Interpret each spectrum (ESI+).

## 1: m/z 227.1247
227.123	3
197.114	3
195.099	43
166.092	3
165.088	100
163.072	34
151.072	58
Neutral losses: CH4O to 195.099. Ranked ion formulas (unconfirmed): C10H20NaO4+ (70% of fragment height). It comes off at 1.2 min.

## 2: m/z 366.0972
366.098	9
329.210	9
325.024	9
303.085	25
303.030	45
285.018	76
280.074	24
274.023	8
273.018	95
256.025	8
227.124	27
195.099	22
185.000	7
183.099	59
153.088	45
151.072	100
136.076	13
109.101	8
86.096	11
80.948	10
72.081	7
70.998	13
Fragments with one fitting formula: 136.076 C8H10NO+, 109.101 C8H13+, 86.096 C5H12N+, 72.081 C4H10N+. It comes off at 1.2 min.

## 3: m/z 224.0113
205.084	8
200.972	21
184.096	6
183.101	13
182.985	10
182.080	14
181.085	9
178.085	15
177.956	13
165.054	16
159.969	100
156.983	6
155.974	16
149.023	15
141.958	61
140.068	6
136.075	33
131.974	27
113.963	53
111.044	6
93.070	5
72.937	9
Probably not a sample metabolite as such: iron adduct ion, FeC7H10N3O2+. Estimated probability 0.89. It comes off at 1.2 min.

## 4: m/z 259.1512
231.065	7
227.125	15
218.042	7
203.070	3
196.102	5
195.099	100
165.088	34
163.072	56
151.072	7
Neutral losses: CH4O to 227.125. Ion C9H19N6O3+, likely [M+H]+ of C9H18N6O3; structure open. A better scan would help confirm this. Estimated probability 0.84. It comes off at 1.2 min.
Chance of each structure for C9H18N6O3 [M+H]+: COCNc1nc(NCOC)nc(NCOC)n1 (0.37); COCNc1nc(N)nc(N(COC)COC)n1 (0.20); not listed (0.43)

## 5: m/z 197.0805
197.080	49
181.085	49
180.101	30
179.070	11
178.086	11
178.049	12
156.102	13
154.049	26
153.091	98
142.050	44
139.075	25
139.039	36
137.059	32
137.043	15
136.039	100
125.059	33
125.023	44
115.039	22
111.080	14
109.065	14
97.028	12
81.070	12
Neutral losses: H2O to 179.070, CO2 to 153.091, C2H4O2 to 137.059, C3H2O3 to 111.080. Ion formula C10H13O4+; adduct and structure open. Estimated probability 0.99. It comes off at 1.1 min.

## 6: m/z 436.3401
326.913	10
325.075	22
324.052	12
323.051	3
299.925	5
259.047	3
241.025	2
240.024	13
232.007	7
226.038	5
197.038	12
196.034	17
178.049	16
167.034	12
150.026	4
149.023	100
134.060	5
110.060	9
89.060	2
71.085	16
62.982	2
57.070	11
Best ion formula, uncertain: C26H46NO4+. A better scan would help confirm this. Estimated probability 0.90. It comes off at 1.2 min.
Chance of each structure for C26H42O4 [M+NH4]+: Dinonyl phthalate, CCCCCCCCCOC(=O)c1ccccc1C(=O)OCCCCCCCCC (0.07); Octyl decyl phthalate, CCCCCCCCCCOC(=O)c1ccccc1C(=O)OCCCCCCCC (0.03); not listed (0.90)

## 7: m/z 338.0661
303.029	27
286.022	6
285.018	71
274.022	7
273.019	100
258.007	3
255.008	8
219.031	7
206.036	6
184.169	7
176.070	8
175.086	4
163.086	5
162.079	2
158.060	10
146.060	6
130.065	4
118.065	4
Neutral losses: H2O + NH3 to 303.029. Ion C12H18Cl2N3O4+, likely [M+NH4]+ of C12H14Cl2N2O4; structure open. Class: Benzene and substituted derivatives. Estimated probability 0.86. It comes off at 1.2 min.
Chance of each structure for C12H14Cl2N2O4 [M+NH4]+: NC(=O)c1ccc(C(O)C(CO)NC(=O)C(Cl)Cl)cc1 (0.18); O=CNc1ccc(C(O)C(CO)NC(=O)C(Cl)Cl)cc1 (in silico) (0.12); not listed (0.70)

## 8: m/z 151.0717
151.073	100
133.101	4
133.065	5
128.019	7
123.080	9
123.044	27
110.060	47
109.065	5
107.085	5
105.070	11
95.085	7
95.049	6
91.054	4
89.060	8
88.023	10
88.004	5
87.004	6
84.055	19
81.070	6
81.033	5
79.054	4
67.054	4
Fragments with one fitting formula: 95.085 C7H11+, 89.060 C4H9O2+, 84.055 C3H6N3+, 81.070 C6H9+, 67.054 C5H7+. Possible markers: 89.060 (polyethylene glycol unit). It comes off at 1.2 min.

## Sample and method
Source: Alternaria
MS platform: Q Exactive
Study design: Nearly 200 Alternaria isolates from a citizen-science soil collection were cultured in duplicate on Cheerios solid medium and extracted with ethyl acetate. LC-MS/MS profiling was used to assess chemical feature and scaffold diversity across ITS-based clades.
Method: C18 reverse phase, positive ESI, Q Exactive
Time: 3 weeks
Material: fungal culture extract
Extract: ethyl acetate
Project: Chemical and Genetic Fungal Diversity
